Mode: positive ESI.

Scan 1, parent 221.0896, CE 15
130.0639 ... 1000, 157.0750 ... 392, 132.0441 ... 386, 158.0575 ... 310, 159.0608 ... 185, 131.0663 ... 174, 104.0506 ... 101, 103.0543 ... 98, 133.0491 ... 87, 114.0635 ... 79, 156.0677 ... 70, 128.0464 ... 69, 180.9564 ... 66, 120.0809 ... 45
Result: Neutral losses: CH2O2 + H2O to 157.0750. The spectrum may be mixed. Eluted at 1.5 min.

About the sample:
Instrument: Waters SYNAPT G2-S
